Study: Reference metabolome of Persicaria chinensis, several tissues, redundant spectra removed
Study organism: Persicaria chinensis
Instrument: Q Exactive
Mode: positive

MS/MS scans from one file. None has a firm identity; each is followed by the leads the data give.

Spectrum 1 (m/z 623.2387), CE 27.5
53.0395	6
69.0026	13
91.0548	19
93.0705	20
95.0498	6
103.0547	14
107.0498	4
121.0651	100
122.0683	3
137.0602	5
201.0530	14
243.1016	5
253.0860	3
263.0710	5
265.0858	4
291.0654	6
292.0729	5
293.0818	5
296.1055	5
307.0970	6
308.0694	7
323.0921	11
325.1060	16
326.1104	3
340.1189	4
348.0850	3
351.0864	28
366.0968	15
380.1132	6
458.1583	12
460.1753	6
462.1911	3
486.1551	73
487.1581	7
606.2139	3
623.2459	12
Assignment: Ion formula probably C36H35N2O8+.
Peak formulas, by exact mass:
623.2459 C36H35N2O8+ precursor
486.1551 C28H24NO7+
460.1753 C27H26NO6+
380.1132 C21H18NO6+
366.0968 C20H16NO6+
351.0864 C20H15O6+
323.0921 C19H15O5+
307.0970 C19H15O4+
293.0818 C18H13O4+
291.0654 C18H11O4+
265.0858 C17H13O3+
263.0710 C17H11O3+
243.1016 C15H15O3+
137.0602 C8H9O2+
121.0651 C8H9O+
107.0498 C7H7O+
103.0547 C8H7+
95.0498 C6H7O+
93.0705 C7H9+
91.0548 C7H7+
53.0395 C4H5+

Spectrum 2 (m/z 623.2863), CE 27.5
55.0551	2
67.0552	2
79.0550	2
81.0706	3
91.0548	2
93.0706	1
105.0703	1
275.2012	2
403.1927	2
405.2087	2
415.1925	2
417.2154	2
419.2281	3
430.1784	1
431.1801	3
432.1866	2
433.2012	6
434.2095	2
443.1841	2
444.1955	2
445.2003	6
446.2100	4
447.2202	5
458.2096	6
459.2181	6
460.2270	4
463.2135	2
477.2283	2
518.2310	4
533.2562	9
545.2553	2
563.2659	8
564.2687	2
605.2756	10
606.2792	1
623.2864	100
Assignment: Ion formula probably C36H39N4O6+.
Peak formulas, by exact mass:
623.2864 C36H39N4O6+ precursor
605.2756 C36H37N4O5+
563.2659 C34H35N4O4+
545.2553 C34H33N4O3+
533.2562 C33H33N4O3+
518.2310 C32H30N4O3+•
460.2270 C32H30NO2+
447.2202 C31H29NO2+•
444.1955 C31H26NO2+
443.1841 C26H25N3O4+•
433.2012 C27H29O5+
432.1866 C34H24+•
431.1801 C34H23+
417.2154 C23H31NO6+•
415.1925 C28H23N4+
405.2087 C27H25N4+
403.1927 C27H23N4+
275.2012 C18H27O2+
105.0703 C8H9+
93.0706 C7H9+
91.0548 C7H7+
81.0706 C6H9+
79.0550 C6H7+
67.0552 C5H7+
55.0551 C4H7+

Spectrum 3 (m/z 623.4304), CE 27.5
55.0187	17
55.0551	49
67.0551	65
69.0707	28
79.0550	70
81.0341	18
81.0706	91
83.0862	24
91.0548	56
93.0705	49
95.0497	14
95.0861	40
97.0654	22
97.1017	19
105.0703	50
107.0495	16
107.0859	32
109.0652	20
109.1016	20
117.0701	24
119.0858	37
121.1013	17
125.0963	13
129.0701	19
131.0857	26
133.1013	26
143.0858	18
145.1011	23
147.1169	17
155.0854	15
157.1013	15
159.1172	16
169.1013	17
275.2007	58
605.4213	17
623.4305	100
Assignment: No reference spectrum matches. No confident formula. Neutral losses: H2O to 605.4213. Low-mass fragments fit 169.1013 C13H13+, 159.1172 C12H15+, 157.1013 C12H13+, 155.0854 C12H11+, 147.1169 C11H15+, 145.1011 C11H13+, 143.0858 C11H11+, 133.1013 C10H13+, 131.0857 C10H11+, 129.0701 C10H9+, 125.0963 C8H13O+, 121.1013 C9H13+, 119.0858 C9H11+, 117.0701 C9H9+, 109.1016 C8H13+, 109.0652 C7H9O+, 107.0859 C8H11+, 107.0495 C7H7O+, 105.0703 C8H9+, 97.1017 C7H13+, 97.0654 C6H9O+, 95.0861 C7H11+, 95.0497 C6H7O+, 93.0705 C7H9+, 91.0548 C7H7+. Commonly read as 91.0548 (benzyl or tropylium), though other structures fit.

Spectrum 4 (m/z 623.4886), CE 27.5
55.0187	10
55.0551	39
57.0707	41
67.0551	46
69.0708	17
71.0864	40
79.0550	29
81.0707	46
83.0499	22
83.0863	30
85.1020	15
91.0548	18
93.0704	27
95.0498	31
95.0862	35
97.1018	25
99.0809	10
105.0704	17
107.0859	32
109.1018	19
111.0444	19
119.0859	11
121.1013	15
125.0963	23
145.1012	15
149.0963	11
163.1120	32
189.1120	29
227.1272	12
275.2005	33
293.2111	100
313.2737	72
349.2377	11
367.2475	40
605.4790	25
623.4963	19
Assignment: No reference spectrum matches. No confident formula. Neutral losses: H2O to 605.4790. Low-mass fragments fit 163.1120 C11H15O+, 149.0963 C10H13O+, 145.1012 C11H13+, 125.0963 C8H13O+, 121.1013 C9H13+, 119.0859 C9H11+, 111.0444 C6H7O2+, 109.1018 C8H13+, 107.0859 C8H11+, 105.0704 C8H9+, 99.0809 C6H11O+, 97.1018 C7H13+, 95.0862 C7H11+, 93.0704 C7H9+, 91.0548 C7H7+. Commonly read as 91.0548 (benzyl or tropylium), though other structures fit.

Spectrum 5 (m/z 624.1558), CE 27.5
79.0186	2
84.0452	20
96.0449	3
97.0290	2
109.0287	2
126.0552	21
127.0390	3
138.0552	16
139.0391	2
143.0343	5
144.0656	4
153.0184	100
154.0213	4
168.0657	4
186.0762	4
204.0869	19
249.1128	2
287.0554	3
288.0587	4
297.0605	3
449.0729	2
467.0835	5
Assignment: Ion formula probably C27H30NO16+.
Peak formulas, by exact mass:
467.0835 C20H19O13+
204.0869 C8H14NO5+
153.0184 C7H5O4+
143.0343 C6H7O4+

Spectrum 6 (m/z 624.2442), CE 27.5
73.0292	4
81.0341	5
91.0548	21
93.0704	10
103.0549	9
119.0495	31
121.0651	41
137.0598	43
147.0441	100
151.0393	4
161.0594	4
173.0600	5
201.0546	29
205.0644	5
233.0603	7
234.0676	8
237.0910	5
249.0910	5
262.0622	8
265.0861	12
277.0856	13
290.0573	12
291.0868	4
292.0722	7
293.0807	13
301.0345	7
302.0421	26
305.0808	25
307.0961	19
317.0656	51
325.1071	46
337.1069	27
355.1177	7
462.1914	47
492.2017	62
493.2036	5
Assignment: Ion formula probably C33H38NO11+.
Peak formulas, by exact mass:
492.2017 C28H30NO7+
462.1914 C27H28NO6+
355.1177 C20H19O6+
337.1069 C20H17O5+
325.1071 C19H17O5+
317.0656 C16H13O7+
307.0961 C19H15O4+
305.0808 C19H13O4+
302.0421 C15H10O7+•
301.0345 C15H9O7+
293.0807 C18H13O4+
291.0868 C15H15O6+
290.0573 C18H10O4+•
277.0856 C18H13O3+
265.0861 C17H13O3+
249.0910 C17H13O2+
237.0910 C16H13O2+
233.0603 C16H9O2+
205.0644 C15H9O+
201.0546 C12H9O3+
173.0600 C11H9O2+
161.0594 C10H9O2+
151.0393 C8H7O3+
147.0441 C9H7O2+
137.0598 C8H9O2+
121.0651 C8H9O+
119.0495 C8H7O+
103.0549 C8H7+
93.0704 C7H9+
91.0548 C7H7+
81.0341 C5H5O+
73.0292 C3H5O2+

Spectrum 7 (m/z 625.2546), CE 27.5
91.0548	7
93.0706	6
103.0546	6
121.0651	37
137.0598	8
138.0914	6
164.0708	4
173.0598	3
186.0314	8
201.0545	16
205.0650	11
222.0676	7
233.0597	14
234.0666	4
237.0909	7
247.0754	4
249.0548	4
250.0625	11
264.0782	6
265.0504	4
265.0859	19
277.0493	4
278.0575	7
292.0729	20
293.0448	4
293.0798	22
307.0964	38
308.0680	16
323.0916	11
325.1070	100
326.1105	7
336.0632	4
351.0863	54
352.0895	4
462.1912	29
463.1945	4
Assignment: Tentatively Grossamide or its isomer, COc1cc(C2Oc3c(OC)cc(C=CC(=O)NCCc4ccc(O)cc4)cc3C2C(=O)NCCc2ccc(O)cc2)ccc1O (C36H36N2O8, [M+H]+).
Candidates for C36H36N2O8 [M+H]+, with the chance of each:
Grossamide or its isomer, COc1cc(C2Oc3c(OC)cc(C=CC(=O)NCCc4ccc(O)cc4)cc3C2C(=O)NCCc2ccc(O)cc2)ccc1O, p=0.54
COc1cc(C=C(C(=O)NCCc2ccc(O)cc2)C(=Cc2ccc(O)c(OC)c2)C(=O)NCCc2ccc(O)cc2)ccc1O, p=0.03
something else, p=0.43
Peak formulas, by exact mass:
462.1912 C27H28NO6+
351.0863 C20H15O6+
325.1070 C19H17O5+
323.0916 C19H15O5+
308.0680 C18H12O5+•
307.0964 C19H15O4+
293.0448 C17H9O5+
292.0729 C18H12O4+•
277.0493 C17H9O4+
265.0859 C17H13O3+
250.0625 C16H10O3+•
247.0754 C17H11O2+
237.0909 C16H13O2+
233.0597 C16H9O2+
205.0650 C15H9O+
201.0545 C12H9O3+
138.0914 C8H12NO+
137.0598 C8H9O2+
121.0651 C8H9O+
103.0546 C8H7+
93.0706 C7H9+
91.0548 C7H7+

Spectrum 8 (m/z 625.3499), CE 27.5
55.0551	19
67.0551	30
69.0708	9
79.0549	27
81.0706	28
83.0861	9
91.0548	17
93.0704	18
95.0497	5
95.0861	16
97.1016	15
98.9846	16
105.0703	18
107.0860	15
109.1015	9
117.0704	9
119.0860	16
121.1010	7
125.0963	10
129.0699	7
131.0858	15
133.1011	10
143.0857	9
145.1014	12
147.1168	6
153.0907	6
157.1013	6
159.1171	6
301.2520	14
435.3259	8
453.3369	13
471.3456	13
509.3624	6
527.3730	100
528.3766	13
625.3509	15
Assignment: A weak lead: PA 30:6;O, C33H53O9P, [M+H]+.
Peak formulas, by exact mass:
625.3509 C33H54O9P+ precursor
527.3730 C33H51O5+
453.3369 C30H45O3+
435.3259 C30H43O2+
159.1171 C12H15+
157.1013 C12H13+
153.0907 C9H13O2+
147.1168 C11H15+
145.1014 C11H13+
143.0857 C11H11+
133.1011 C10H13+
131.0858 C10H11+
129.0699 C10H9+
125.0963 C8H13O+
121.1010 C9H13+
119.0860 C9H11+
117.0704 C9H9+
109.1015 C8H13+
107.0860 C8H11+
105.0703 C8H9+
98.9846 H4O4P+
97.1016 C7H13+
95.0861 C7H11+
95.0497 C6H7O+
93.0704 C7H9+
91.0548 C7H7+
83.0861 C6H11+
81.0706 C6H9+
79.0549 C6H7+
69.0708 C5H9+
67.0551 C5H7+
55.0551 C4H7+

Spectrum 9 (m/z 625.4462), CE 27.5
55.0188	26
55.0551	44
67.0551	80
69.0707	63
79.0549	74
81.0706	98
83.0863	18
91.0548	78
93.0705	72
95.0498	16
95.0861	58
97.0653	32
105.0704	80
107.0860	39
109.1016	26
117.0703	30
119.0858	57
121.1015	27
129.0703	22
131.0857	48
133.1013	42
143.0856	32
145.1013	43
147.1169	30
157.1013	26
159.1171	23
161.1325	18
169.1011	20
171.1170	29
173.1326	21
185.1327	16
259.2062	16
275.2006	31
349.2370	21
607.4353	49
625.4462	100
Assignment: Ion formula probably C39H61O6+.
Peak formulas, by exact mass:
625.4462 C39H61O6+ precursor
607.4353 C39H59O5+
349.2370 C21H33O4+
275.2006 C18H27O2+
259.2062 C18H27O+
185.1327 C14H17+
173.1326 C13H17+
171.1170 C13H15+
169.1011 C13H13+
161.1325 C12H17+
159.1171 C12H15+
157.1013 C12H13+
147.1169 C11H15+
145.1013 C11H13+
143.0856 C11H11+
133.1013 C10H13+
131.0857 C10H11+
129.0703 C10H9+
121.1015 C9H13+
119.0858 C9H11+
117.0703 C9H9+
109.1016 C8H13+
107.0860 C8H11+
105.0704 C8H9+
97.0653 C6H9O+
95.0861 C7H11+
95.0498 C6H7O+
93.0705 C7H9+
91.0548 C7H7+
83.0863 C6H11+
81.0706 C6H9+
79.0549 C6H7+
69.0707 C5H9+
67.0551 C5H7+
55.0551 C4H7+
55.0188 C3H3O+

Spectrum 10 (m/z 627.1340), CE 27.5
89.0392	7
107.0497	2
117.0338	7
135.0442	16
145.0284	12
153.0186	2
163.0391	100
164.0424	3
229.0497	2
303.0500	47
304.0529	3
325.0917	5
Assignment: Tentatively O=C(C=Cc1ccc(O)c(O)c1)OCC1OC(Oc2ccc(-c3oc4cc(O)cc(O)c4c(=O)c3O)cc2O)C(O)C(O)C1O or a related isomer (C30H26O15, [M+H]+).
Peak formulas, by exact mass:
325.0917 C15H17O8+
303.0500 C15H11O7+
163.0391 C9H7O3+
145.0284 C9H5O2+
135.0442 C8H7O2+
117.0338 C8H5O+
89.0392 C7H5+

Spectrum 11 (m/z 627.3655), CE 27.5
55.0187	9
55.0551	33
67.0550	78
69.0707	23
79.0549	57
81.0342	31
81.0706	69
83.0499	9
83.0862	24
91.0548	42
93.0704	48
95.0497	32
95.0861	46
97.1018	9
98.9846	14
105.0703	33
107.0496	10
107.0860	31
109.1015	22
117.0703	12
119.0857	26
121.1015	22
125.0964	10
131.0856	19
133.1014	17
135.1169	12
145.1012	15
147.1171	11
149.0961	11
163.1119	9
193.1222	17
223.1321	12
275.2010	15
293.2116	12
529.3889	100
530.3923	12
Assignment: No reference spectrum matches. No confident formula. Neutral losses: H3PO4 to 529.3889. Low-mass fragments fit 163.1119 C11H15O+, 149.0961 C10H13O+, 147.1171 C11H15+, 145.1012 C11H13+, 135.1169 C10H15+, 133.1014 C10H13+, 131.0856 C10H11+, 125.0964 C8H13O+, 121.1015 C9H13+, 119.0857 C9H11+, 117.0703 C9H9+, 109.1015 C8H13+, 107.0860 C8H11+, 107.0496 C7H7O+, 105.0703 C8H9+, 97.1018 C7H13+, 95.0861 C7H11+, 95.0497 C6H7O+, 93.0704 C7H9+, 91.0548 C7H7+, 83.0862 C6H11+. Commonly read as 91.0548 (benzyl or tropylium), though other structures fit.

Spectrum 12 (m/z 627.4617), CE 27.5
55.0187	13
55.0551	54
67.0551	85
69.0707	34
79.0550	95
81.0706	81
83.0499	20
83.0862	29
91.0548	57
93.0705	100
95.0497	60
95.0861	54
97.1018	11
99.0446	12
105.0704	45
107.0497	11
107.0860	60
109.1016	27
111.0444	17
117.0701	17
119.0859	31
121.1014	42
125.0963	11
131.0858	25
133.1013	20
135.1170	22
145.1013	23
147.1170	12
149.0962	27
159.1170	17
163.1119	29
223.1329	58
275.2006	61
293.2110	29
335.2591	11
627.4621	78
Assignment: Ion formula probably C39H63O6+.
Peak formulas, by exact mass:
627.4621 C39H63O6+ precursor
335.2591 C21H35O3+
293.2110 C18H29O3+
275.2006 C18H27O2+
223.1329 C13H19O3+
163.1119 C11H15O+
159.1170 C12H15+
149.0962 C10H13O+
147.1170 C11H15+
145.1013 C11H13+
135.1170 C10H15+
133.1013 C10H13+
131.0858 C10H11+
125.0963 C8H13O+
121.1014 C9H13+
119.0859 C9H11+
117.0701 C9H9+
111.0444 C6H7O2+
109.1016 C8H13+
107.0860 C8H11+
107.0497 C7H7O+
105.0704 C8H9+
99.0446 C5H7O2+
97.1018 C7H13+
95.0861 C7H11+
95.0497 C6H7O+
93.0705 C7H9+
91.0548 C7H7+
83.0862 C6H11+
83.0499 C5H7O+
81.0706 C6H9+
79.0550 C6H7+
69.0707 C5H9+
67.0551 C5H7+
55.0551 C4H7+
55.0187 C3H3O+

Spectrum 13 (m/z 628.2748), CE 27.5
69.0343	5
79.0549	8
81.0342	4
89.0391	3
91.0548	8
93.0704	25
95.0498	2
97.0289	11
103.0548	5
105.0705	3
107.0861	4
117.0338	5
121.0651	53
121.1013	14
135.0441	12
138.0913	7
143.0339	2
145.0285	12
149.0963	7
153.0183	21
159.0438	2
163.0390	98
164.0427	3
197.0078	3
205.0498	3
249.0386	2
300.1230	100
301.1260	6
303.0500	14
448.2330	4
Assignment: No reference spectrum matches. Tentative formulas, best first: C33H42NO11+ (90% of fragment height). Low-mass fragments fit 149.0963 C10H13O+, 138.0913 C8H12NO+, 121.1013 C9H13+, 121.0651 C8H9O+, 97.0289 C5H5O2+, 93.0704 C7H9+, 91.0548 C7H7+.

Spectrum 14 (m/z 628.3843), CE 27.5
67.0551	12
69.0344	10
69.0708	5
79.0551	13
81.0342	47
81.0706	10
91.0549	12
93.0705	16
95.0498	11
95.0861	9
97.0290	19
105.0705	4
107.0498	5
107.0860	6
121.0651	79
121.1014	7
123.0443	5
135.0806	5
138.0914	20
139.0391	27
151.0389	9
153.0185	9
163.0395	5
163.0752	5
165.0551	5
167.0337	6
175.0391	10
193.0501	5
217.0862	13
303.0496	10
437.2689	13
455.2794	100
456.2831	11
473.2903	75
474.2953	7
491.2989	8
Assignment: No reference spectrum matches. No confident formula. Low-mass fragments fit 151.0389 C8H7O3+, 139.0391 C7H7O3+, 138.0914 C8H12NO+, 123.0443 C7H7O2+, 121.1014 C9H13+, 121.0651 C8H9O+, 107.0860 C8H11+, 97.0290 C5H5O2+, 95.0861 C7H11+, 91.0549 C7H7+.

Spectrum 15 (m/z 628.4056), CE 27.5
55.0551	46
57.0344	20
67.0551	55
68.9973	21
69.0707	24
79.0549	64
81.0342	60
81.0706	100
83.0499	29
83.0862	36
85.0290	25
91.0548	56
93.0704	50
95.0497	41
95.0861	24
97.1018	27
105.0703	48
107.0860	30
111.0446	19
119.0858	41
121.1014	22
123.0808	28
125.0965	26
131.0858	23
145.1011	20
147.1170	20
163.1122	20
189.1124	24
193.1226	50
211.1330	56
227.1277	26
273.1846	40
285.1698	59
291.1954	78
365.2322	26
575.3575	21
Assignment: Ion C33H58NO10+, likely [M+NH4]+ of C33H54O10; structure open.
Peak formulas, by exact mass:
575.3575 C33H51O8+
365.2322 C21H33O5+
291.1954 C18H27O3+
285.1698 C15H25O5+
273.1846 C18H25O2+
227.1277 C12H19O4+
211.1330 C12H19O3+
193.1226 C12H17O2+
189.1124 C9H17O4+
163.1122 C11H15O+
147.1170 C11H15+
145.1011 C11H13+
131.0858 C10H11+
125.0965 C8H13O+
123.0808 C8H11O+
121.1014 C9H13+
119.0858 C9H11+
111.0446 C6H7O2+
107.0860 C8H11+
105.0703 C8H9+
97.1018 C7H13+
95.0861 C7H11+
95.0497 C6H7O+
93.0704 C7H9+
91.0548 C7H7+
85.0290 C4H5O2+
83.0862 C6H11+
83.0499 C5H7O+
81.0706 C6H9+
81.0342 C5H5O+
79.0549 C6H7+
69.0707 C5H9+
68.9973 C3HO2+
67.0551 C5H7+
57.0344 C3H5O+
55.0551 C4H7+
